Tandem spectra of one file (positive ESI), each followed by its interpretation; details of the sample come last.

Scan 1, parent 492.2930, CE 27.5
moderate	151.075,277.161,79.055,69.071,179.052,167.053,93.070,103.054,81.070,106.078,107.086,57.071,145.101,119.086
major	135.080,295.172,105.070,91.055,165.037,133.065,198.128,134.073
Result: Small ions: 135.080 C9H11O+, 133.065 C9H9O+, 105.070 C8H9+, 103.054 C8H7+, 93.070 C7H9+, 91.055 C7H7+, 79.055 C6H7+, 69.071 C5H9+. Commonly read as 91.055 (benzyl or tropylium), though other structures fit. Ranked ion formulas (unconfirmed): C31H42NO2S+ 0.12.

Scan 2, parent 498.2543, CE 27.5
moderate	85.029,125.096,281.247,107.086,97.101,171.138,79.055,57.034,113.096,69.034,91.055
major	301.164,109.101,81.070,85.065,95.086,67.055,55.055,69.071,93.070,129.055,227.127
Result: Main product ions: 109.101 C8H13+, 95.086 C7H11+, 85.065 C5H9O+, 81.070 C6H9+. C21H40NO12+; most likely C21H36O12 as [M+NH4]+. No structure assigned. (p = 0.92).

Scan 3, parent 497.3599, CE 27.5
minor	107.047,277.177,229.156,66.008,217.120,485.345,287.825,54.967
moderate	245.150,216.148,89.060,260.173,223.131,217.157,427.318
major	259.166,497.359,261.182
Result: Small ions: 89.060 C4H9O2+. Ranked ion formulas (unconfirmed): C30H50NaO4+ 0.37.

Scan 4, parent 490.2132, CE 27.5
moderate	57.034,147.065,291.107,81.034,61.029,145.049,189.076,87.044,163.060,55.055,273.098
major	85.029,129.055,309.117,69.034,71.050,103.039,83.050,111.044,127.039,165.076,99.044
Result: C18H36NO14+; most likely C18H32O14 as [M+NH4]+. No structure assigned. Likely class: Organooxygen compounds. (p = 0.79).
Chance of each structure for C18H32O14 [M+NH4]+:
  CC1OC(OCC2OC(O)C(OC3OC(C)C(O)C(O)C3O)C(O)C2O)C(O)C(O)C1O 0.05
  CC1OC(OC2C(CO)OC(OC3C(O)C(C)OC(O)C3O)C(O)C2O)C(O)C(O)C1O 0.05
  CC1OC(OC2C(O)CC(CO)OC2OC2C(CO)OC(O)C(O)C2O)C(O)C(O)C1O 0.03
  other 0.87

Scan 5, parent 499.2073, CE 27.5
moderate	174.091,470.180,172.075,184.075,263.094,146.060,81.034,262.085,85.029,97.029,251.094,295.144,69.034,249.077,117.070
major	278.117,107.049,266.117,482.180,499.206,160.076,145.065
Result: Fragment formulas: 266.117 C17H16NO2+, 107.049 C7H7O+. Tentative composition C26H31N2O8+. (p = 0.54).

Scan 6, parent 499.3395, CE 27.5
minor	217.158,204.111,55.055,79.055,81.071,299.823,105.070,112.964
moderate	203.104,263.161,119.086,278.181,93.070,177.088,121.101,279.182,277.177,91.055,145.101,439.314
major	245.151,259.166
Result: Tentative composition C29H48NaO5+. The call may need more than this one scan. (p = 0.51).

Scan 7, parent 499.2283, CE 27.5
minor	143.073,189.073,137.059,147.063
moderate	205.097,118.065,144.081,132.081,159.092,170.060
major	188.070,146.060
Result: Ranked ion formulas (unconfirmed): C23H35N2O10+ 0.65. If C23H35N2O10+: assigned ions: 205.097 C11H13N2O2+, 188.070 C11H10NO2+, 146.060 C9H8NO+, 118.065 C8H8N+.

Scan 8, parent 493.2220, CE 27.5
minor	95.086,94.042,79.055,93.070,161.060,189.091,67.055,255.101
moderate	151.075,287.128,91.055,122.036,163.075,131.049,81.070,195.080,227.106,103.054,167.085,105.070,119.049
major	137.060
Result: Fragments: 287.128 C17H19O4+, 151.075 C9H11O2+, 137.060 C8H9O2+. Tentative composition C29H33O7+. (p = 0.81).

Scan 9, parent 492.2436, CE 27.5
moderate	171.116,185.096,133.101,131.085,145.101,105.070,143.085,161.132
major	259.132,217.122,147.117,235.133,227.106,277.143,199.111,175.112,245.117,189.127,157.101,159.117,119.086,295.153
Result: C22H38NO11+; most likely C22H34O11 as [M+NH4]+. No structure assigned. (p = 0.80).

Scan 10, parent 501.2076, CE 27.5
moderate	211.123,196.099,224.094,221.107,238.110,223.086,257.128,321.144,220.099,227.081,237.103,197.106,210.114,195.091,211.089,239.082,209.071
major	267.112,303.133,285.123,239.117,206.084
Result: Likely calcium adduct ion: CaC16H37N4O11+. (p = 0.52).

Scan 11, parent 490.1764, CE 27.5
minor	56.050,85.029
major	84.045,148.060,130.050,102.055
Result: Small ions: 130.050 C5H8NO3+, 102.055 C4H8NO2+, 84.045 C4H6NO+. Commonly read as 84.045 (glutamate or glutamine fragment), though other structures fit. Ranked ion formulas (unconfirmed): C30H24N3O4+ 0.11; C21H34NO8P2+ 0.08.

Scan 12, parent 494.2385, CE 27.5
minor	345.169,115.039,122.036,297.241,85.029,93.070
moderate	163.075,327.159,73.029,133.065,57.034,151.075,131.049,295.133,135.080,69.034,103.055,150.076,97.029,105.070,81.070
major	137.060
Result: Fragment formulas: 327.159 C20H23O4+, 163.075 C10H11O2+, 137.060 C8H9O2+, 133.065 C9H9O+, 73.029 C3H5O2+, 57.034 C3H5O+. C25H36NO9+; most likely C25H32O9 as [M+NH4]+. No structure assigned. (p = 0.77).

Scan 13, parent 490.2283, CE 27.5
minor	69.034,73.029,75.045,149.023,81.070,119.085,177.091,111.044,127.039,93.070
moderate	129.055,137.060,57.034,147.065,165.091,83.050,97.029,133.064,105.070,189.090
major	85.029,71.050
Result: Peaks explained: 85.029 C4H5O2+, 71.050 C4H7O+. Tentatively Eugenol rutinoside, C=CCc1ccc(OC2OC(COC3OC(C)C(O)C(O)C3O)C(O)C(O)C2O)c(OC)c1 or a related isomer (C22H32O11, [M+NH4]+). (p = 0.52).
Chance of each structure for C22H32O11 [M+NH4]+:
  Eugenol rutinoside, C=CCc1ccc(OC2OC(COC3OC(C)C(O)C(O)C3O)C(O)C(O)C2O)c(OC)c1 0.35
  other 0.65

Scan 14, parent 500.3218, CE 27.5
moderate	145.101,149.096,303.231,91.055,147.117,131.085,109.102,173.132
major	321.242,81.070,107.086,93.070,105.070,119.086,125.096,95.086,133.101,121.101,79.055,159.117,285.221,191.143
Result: Assigned ions: 107.086 C8H11+, 81.070 C6H9+. Tentative composition C26H46NO8+. (p = 0.87).

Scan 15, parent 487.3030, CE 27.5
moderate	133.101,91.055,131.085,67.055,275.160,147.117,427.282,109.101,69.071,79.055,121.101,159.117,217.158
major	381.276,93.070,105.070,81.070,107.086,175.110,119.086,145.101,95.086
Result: Neutral losses: C2H4O2 to 427.282. Fragments: 105.070 C8H9+, 93.070 C7H9+, 81.070 C6H9+. Composition C29H43O6+; not identified further. (p = 0.98).

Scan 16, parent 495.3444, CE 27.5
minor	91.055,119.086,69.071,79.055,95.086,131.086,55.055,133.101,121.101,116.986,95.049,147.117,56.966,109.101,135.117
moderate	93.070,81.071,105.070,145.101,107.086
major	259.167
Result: Main product ions: 259.167 C15H24NaO2+, 105.070 C8H9+, 93.070 C7H9+, 81.071 C6H9+. Tentative composition C30H48NaO4+. (p = 0.83).

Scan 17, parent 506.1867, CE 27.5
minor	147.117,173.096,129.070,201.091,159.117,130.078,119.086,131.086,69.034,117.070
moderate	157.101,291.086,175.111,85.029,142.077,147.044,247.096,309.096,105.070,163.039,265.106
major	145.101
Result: Assigned ions: 157.101 C12H13+, 145.101 C11H13+. Tentative composition C21H32NO13+. (p = 0.59).

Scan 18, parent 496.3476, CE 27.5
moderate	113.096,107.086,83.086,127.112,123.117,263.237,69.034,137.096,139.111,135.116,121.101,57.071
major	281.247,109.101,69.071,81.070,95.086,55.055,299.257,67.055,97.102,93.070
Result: Assigned ions: 109.101 C8H13+, 81.070 C6H9+, 69.071 C5H9+. C24H50NO9+; most likely C24H46O9 as [M+NH4]+. No structure assigned. Likely class: Fatty Acyls. (p = 0.98).

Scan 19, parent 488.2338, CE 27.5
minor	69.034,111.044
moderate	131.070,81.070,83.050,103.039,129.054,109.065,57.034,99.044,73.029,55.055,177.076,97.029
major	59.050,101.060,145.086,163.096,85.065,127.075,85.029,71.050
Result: Fragment formulas: 101.060 C5H9O2+, 59.050 C3H7O+. Tentative composition C19H38NO13+. Likely class: Organooxygen compounds. (p = 0.83).
Chance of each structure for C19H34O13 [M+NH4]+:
  COC1OC(C)C(OC2OC(C)C(O)C(OC3OC(C)C(O)C(O)C3O)C2O)C(O)C1O 0.10
  COC1OC(C)C(OC2OC(C)C(O)C(O)C2O)C(OC2OC(C)C(O)C(O)C2O)C1O 0.08
  COC1C(O)C(C)OC(OC2C(OC3C(O)OC(C)C(O)C3O)OC(C)C(O)C2O)C1O 0.05
  COC1OC(CO)CC(OC2OC(C)C(O)CC2O)C1OC1OC(CO)C(O)C(O)C1O 0.05
  COC1C(OC2C(O)C(C)OC(OC3C(O)C(C)OC(O)C3O)C2O)OC(C)C(O)C1O 0.05
  other 0.67

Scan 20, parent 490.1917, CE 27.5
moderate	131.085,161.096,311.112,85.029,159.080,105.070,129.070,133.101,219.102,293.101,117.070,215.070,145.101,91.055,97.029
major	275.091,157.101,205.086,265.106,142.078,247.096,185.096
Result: Main product ions: 205.086 C12H13O3+, 157.101 C12H13+. C21H32NO12+; most likely C21H28O12 as [M+NH4]+. No structure assigned. (p = 0.81).

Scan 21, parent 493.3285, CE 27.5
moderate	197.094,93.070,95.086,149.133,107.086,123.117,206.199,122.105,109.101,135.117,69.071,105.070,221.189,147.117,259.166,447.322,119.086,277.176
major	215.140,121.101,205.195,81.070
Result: C30H46NaO4+; most likely C30H46O4 as [M+Na]+. No structure assigned. (p = 0.77).

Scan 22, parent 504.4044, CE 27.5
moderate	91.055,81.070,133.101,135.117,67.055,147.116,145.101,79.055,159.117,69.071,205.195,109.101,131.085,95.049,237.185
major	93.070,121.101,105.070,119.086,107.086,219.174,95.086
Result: C31H54NO4+; most likely C31H50O4 as [M+NH4]+. No structure assigned. (p = 0.74).

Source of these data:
Source given for the study: Illicium henryi
Mass spectrometer: Q Exactive
Study: Reference metabolome of Illicium henryi, several tissues, redundant spectra removed
